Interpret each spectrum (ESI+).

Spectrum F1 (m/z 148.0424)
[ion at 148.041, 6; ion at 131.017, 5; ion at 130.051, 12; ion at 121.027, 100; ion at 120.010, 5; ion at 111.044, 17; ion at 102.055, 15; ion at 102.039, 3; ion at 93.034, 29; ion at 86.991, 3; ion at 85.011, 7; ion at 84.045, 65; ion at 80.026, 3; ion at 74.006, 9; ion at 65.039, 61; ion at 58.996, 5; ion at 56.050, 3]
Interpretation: Tentative composition C5H10NO2S+. Much of the strong signal is not assigned to this ion. The spectrum may be mixed. It comes off at 0.8 min. CE 40.

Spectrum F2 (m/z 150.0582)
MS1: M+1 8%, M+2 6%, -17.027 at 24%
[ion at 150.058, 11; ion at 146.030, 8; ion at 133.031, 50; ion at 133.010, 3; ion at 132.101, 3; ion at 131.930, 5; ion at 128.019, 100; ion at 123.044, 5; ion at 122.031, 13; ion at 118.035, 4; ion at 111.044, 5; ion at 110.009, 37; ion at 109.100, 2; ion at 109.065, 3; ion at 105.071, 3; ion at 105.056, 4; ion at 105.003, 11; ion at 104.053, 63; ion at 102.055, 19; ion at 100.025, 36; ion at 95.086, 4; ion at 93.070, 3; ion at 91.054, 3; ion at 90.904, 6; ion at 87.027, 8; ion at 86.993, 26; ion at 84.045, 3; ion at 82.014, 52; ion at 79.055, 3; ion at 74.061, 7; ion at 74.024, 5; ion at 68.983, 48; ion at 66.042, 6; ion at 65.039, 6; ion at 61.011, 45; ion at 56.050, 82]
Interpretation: The ion is C5H12NO2S+. It comes off at 1.6 min. CE 40.

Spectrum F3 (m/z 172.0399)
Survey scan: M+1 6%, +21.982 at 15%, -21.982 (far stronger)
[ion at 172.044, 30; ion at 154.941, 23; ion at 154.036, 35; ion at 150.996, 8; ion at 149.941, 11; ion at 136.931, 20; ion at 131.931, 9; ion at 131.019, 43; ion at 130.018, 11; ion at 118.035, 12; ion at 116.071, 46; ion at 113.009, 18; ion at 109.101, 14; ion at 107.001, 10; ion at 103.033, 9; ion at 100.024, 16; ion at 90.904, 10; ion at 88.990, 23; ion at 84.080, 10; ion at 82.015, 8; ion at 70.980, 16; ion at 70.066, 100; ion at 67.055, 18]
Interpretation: Tentative composition C5H11NNaO2S+. This ion alone may not settle the call. It comes off at 0.7 min. CE 40.

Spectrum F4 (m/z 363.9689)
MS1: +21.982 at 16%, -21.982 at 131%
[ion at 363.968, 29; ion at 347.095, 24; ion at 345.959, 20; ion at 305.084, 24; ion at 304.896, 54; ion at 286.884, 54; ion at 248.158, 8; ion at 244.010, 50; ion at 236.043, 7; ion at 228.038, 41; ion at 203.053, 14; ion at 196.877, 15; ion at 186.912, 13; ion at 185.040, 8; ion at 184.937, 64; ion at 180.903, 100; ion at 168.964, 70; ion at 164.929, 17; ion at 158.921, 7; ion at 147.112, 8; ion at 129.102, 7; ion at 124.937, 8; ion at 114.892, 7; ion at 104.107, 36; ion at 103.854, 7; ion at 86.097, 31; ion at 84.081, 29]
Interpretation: Reads as inorganic or metal-containing ion. It comes off at 0.5 min. CE 40.

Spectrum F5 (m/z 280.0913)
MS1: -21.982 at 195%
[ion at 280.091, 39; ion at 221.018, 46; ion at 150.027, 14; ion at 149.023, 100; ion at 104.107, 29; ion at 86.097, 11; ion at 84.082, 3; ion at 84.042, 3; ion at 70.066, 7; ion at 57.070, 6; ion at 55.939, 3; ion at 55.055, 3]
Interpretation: Likely Glycero-3-phosphocholine, C[N+](C)(C)CCOP(=O)([O-])OCC(O)CO (C8H20NO6P, [M+Na]+). It comes off at 1.0 min. CE 40.

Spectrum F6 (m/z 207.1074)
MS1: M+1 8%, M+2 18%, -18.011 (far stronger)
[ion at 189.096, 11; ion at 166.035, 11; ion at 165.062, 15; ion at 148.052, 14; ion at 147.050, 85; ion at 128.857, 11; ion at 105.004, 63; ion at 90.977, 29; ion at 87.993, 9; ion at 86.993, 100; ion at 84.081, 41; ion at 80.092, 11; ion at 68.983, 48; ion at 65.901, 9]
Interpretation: Mass differences fit C3H6 to 165.062. It comes off at 0.4 min. CE 40.

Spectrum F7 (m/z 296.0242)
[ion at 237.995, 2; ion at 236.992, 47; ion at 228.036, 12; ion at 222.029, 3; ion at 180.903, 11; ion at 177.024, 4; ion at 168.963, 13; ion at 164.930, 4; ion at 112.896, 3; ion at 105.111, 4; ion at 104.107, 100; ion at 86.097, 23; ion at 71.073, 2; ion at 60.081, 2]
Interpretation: Low-mass fragments fit 86.097 C5H12N+. The spectrum may be mixed. It comes off at 0.5 min. CE 40.

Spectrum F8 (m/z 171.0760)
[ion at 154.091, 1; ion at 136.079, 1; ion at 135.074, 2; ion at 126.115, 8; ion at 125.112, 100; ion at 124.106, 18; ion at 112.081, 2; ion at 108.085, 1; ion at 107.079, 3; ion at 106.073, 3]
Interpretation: The ion is C7H11N2O3+. This ion alone may not settle the call. Much of the strong signal is not assigned to this ion. The spectrum may be mixed. It comes off at 1.6 min. CE 40.

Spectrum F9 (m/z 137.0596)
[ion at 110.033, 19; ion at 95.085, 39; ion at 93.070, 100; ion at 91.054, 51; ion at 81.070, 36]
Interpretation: C8H9O2+; most likely C8H8O2 as [M+H]+. No structure assigned. The spectrum may be mixed. It comes off at 0.4 min. CE 40.
Assigned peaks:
81.070 C6H9+ (loss of C2O2)
91.054 C7H7+ (loss of CH2O2)
93.070 C7H9+ (loss of CO2)
Possible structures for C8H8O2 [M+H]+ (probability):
0.10 Phenylacetic acid, O=C(O)Cc1ccccc1
0.08 4-Methylbenzoic acid, Cc1ccc(C(=O)O)cc1
0.07 o-Toluic acid, Cc1ccccc1C(=O)O
0.06 4,7-dihydro-3H-2-benzofuran-1-one, O=C1OCC2=C1CC=CC2
0.69 something else

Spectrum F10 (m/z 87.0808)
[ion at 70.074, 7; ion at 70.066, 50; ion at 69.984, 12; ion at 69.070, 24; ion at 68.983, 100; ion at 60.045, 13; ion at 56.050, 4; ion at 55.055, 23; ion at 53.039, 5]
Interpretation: Low-mass fragments fit 69.070 C5H9+. The spectrum may be mixed. It comes off at 0.3 min. CE 40.

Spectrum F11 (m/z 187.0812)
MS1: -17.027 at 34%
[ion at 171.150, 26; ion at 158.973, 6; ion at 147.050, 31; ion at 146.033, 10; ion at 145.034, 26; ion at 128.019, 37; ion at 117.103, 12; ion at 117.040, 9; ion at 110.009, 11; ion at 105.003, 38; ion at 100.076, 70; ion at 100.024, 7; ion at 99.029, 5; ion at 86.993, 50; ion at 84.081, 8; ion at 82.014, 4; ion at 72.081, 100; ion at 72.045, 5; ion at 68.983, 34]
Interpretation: Mass differences fit C3H6 to 145.034. It comes off at 0.4 min. CE 40.

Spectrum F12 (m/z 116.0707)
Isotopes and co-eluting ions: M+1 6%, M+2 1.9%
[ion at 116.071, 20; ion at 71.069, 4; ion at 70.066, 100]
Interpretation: [M+H]+ of C5H9NO2; probably Proline, O=C(O)C1CCCN1 or a near isomer. It comes off at 0.8 min. CE 40.
Assigned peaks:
70.066 C4H8N+ (loss of CH2O2)
116.071 precursor
Possible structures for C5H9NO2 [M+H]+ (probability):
0.46 Proline, O=C(O)C1CCCN1
0.54 something else

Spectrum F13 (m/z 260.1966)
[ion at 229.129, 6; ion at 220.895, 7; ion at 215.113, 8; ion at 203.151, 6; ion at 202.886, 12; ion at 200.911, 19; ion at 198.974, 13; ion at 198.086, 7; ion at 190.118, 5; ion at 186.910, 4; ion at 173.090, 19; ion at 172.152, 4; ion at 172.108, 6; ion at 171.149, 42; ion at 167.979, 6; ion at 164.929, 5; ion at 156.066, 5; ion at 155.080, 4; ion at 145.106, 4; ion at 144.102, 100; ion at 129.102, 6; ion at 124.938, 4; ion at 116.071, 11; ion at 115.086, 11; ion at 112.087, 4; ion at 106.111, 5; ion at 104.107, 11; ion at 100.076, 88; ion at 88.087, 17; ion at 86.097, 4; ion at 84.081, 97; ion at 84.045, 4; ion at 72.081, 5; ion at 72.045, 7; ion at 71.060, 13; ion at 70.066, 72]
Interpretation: Tentative composition C12H26N3O3+. Likely class: Carboxylic acids and derivatives. The spectrum may be mixed. It comes off at 0.5 min. CE 40.
Assigned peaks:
70.066 C4H8N+
71.060 C3H7N2+
72.045 C3H6NO+
72.081 C4H10N+
84.045 C4H6NO+
84.081 C5H10N+
86.097 C5H12N+
88.087 C3H10N3+
100.076 C5H10NO+
104.107 C5H14NO+
112.087 C5H10N3+
115.086 C5H11N2O+
116.071 C5H10NO2+
129.102 C6H13N2O+
144.102 C7H14NO2+
171.149 C9H19N2O+ (loss of C3H7NO2)
172.108 C7H14N3O2+ (loss of C5H12O)
190.118 C7H16N3O3+ (loss of C5H10)

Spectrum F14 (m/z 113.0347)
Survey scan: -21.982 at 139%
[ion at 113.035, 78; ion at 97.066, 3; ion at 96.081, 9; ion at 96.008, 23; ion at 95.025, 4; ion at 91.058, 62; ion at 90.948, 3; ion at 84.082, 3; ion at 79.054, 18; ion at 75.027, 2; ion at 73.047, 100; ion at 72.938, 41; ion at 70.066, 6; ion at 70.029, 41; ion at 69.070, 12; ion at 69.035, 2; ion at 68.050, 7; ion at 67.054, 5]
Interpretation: The ion is C4H5N2O2+. Much of the strong signal is not assigned to this ion. It comes off at 1.5 min. CE 40.

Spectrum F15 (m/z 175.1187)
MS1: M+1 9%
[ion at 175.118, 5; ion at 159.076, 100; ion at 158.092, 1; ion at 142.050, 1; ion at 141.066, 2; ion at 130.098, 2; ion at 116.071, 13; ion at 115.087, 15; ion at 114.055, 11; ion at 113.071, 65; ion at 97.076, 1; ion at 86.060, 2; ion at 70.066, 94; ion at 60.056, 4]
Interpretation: The ion is C6H15N4O2+. Possibly formed in the source. It comes off at 0.5 min. CE 40.
Assigned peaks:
70.066 C4H8N+
113.071 C5H9N2O+ (loss of CH6N2O)
114.055 C5H8NO2+ (loss of CH7N3)
115.087 C5H11N2O+ (loss of CH4N2O)
116.071 C5H10NO2+ (loss of CH5N3)
175.118 precursor

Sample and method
Species: Homo sapiens
Mass spectrometer: Thermo Q Exactive HF-X Orbitrap
Sample metadata: strain: SNU-668 Erastin-resistant; material: gastric cancer cells; genotype: non-targeting control shRNA; method: positive ion mode; chromatography: Reversed phase; ACQUITY UPLC HSS T3 (100 x 2.1 mm, 1.8 µm); treatment: Control
Dataset: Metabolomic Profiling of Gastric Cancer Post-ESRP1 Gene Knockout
